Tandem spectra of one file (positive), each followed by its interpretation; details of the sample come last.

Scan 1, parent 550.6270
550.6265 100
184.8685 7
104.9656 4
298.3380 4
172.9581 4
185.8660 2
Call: Likely inorganic or metal-containing ion. RT 434 s.

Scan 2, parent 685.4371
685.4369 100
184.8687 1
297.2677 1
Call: Composition C42H63NaO4P+; not identified further. Another ion of the same compound would help confirm this. RT 457 s.

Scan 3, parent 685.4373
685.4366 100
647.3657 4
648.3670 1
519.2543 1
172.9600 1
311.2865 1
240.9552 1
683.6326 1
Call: Ion formula probably C42H63NaO4P+. Another ion of the same compound would help confirm this. RT 462 s.

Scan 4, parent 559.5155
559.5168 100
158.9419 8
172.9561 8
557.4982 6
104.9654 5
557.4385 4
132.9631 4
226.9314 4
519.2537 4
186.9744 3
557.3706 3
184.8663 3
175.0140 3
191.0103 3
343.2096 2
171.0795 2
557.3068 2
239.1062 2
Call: Likely inorganic or metal-containing ion. A better scan would help confirm this. RT 465 s.

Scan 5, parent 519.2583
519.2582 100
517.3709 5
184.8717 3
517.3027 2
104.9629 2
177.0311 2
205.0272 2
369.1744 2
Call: Ion formula probably C27H34F3N4O3+. A better scan would help confirm this. RT 468 s.

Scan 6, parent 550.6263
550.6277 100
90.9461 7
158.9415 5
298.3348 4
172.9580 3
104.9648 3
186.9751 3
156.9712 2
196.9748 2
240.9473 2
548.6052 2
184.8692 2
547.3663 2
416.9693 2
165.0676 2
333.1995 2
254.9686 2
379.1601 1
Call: Likely inorganic or metal-containing ion. RT 473 s.

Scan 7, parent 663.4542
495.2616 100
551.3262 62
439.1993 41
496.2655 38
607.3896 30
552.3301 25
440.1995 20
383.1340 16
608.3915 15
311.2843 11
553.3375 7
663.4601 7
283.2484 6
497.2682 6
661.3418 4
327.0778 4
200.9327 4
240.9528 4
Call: Composition C42H64O4P+; not identified further. A better scan would help confirm this. RT 508 s.

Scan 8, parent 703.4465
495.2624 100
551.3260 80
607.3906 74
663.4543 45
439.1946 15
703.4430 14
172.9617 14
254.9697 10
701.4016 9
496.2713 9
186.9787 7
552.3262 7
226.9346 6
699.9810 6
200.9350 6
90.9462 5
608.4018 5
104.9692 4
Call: Ion formula probably C42H65NaO5P+. RT 510 s.

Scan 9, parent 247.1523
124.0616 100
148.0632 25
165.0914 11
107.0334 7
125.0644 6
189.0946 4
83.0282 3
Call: Small ions: 107.0334 C3H7O4+. RT 518 s.

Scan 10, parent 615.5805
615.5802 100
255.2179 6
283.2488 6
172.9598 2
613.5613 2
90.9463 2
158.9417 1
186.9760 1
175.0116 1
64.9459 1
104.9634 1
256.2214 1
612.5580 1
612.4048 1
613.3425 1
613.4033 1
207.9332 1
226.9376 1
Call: Likely inorganic or metal-containing ion. RT 536 s.

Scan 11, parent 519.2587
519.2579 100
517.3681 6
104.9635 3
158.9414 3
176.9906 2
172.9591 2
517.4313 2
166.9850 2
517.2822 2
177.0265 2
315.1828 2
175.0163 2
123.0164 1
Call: Ion formula probably C27H34F3N4O3+. A better scan would help confirm this. RT 539 s.

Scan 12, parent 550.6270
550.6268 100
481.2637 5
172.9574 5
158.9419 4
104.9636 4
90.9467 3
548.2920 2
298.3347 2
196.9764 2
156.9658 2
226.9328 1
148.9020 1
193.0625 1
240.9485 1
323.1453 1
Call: Likely inorganic or metal-containing ion. RT 541 s.

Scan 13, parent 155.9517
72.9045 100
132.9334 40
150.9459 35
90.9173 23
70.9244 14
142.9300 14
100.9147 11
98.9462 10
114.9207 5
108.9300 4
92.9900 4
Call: Likely inorganic or metal-containing ion. RT 572 s.

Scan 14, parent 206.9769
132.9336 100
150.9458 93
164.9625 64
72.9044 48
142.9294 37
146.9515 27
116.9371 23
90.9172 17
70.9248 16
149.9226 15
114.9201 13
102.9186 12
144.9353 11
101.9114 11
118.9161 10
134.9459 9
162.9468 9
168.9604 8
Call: Likely inorganic or metal-containing ion. RT 572 s.

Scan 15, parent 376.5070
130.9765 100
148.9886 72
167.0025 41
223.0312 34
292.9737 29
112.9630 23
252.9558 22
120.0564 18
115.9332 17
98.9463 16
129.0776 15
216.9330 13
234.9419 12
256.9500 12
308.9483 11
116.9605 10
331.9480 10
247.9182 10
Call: Likely inorganic or metal-containing ion. A better scan would help confirm this. RT 574 s.

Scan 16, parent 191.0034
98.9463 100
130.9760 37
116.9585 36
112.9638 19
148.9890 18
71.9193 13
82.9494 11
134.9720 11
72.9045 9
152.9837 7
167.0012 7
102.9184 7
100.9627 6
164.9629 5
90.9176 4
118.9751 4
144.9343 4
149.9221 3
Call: Likely inorganic or metal-containing ion. RT 576 s.

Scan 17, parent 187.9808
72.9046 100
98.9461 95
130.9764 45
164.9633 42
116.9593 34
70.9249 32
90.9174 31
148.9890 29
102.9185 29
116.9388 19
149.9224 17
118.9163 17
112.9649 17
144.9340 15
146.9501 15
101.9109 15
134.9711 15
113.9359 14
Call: Likely inorganic or metal-containing ion. RT 577 s.

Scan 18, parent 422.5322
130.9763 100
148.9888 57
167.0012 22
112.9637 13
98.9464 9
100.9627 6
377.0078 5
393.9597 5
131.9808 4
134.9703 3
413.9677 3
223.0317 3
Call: Likely inorganic or metal-containing ion. RT 585 s.

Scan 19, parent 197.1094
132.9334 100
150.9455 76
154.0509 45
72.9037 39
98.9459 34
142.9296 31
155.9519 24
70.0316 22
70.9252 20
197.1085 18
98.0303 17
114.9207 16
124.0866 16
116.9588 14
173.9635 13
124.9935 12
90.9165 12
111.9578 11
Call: Likely inorganic or metal-containing ion. A better scan would help confirm this. RT 587 s.

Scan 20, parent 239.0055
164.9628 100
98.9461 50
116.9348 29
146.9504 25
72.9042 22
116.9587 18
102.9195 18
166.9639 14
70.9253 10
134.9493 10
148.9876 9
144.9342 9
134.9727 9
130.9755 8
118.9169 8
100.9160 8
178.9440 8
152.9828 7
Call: Likely inorganic or metal-containing ion. RT 599 s.

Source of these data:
Organism or sample type: Propionibacterium sp.
Mass spectrometer: impact HD
Material: culture extract of skin isolate
Extract: SPE HLB, 100% MeOH elution
Medium: TSB
Setting: human skin isolate
Project: Human Skin Microbiome Isolates
Accession: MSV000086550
